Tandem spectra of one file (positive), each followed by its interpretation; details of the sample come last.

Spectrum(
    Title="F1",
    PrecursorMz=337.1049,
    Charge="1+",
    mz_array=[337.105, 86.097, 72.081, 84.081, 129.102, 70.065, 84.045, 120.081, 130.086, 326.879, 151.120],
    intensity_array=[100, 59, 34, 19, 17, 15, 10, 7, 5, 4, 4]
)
Low-mass fragments fit 120.081 C8H10N+, 86.097 C5H12N+, 84.081 C5H10N+, 84.045 C4H6NO+, 72.081 C4H10N+, 70.065 C4H8N+. Tentative formulas, best first: C15H17N2O7+ (score 0.11, explains 89%). Retention 64 s.

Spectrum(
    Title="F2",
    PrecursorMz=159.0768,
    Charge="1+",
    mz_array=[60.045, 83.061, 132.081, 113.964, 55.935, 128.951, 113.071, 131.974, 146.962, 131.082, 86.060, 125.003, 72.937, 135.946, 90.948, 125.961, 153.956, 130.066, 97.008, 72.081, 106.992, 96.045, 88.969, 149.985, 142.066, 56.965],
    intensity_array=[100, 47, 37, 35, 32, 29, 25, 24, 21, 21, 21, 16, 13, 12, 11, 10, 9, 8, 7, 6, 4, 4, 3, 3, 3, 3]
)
The ion is C6H11N2O3+. Retention 66 s.

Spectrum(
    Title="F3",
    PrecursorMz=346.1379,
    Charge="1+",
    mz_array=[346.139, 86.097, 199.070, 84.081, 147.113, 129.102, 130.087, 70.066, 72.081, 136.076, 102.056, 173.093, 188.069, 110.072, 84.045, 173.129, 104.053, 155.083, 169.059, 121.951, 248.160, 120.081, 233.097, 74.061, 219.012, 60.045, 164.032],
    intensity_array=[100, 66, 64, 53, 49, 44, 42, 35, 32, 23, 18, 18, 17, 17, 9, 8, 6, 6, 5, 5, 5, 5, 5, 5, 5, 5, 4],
    annotation=["precursor", "C5H12N+", "C6H12N2NaO4+ (loss of C9H9NO)", "C5H10N+", "C6H15N2O2+ (loss of C9H6NNaO3)", "C6H13N2O+", "C6H12NO2+", "C4H8N+", "C4H10N+", "C8H10NO+", "C4H8NO2+", "C7H13N2O3+ (loss of C8H8NNaO2)", "C9H11NNaO2+ (loss of C6H10N2O3)", "C5H8N3+", "C4H6NO+", "C8H17N2O2+ (loss of C7H4NNaO3)", "", "", "C5H10N2NaO3+ (loss of C10H11NO2)", "", "", "C8H10N+", "", "C3H8NO+", "", "C2H6NO+", ""]
)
C15H21N3NaO5+; most likely C15H21N3O5 as [M+Na]+. No structure assigned. Retention 67 s.
Candidates for C15H21N3O5 [M+Na]+, with the chance of each: Ser-Ala-Phe, CC(NC(=O)C(N)CO)C(=O)NC(Cc1ccccc1)C(=O)O (0.13); Ala-Ser-Phe, CC(N)C(=O)NC(CO)C(=O)NC(Cc1ccccc1)C(=O)O (0.05); not listed (0.82)

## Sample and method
Organism: Mus musculus
Acquired on: Q Exactive
Sample: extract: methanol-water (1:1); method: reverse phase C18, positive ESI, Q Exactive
Data set: ABX 3D Mouse Plates 1-16
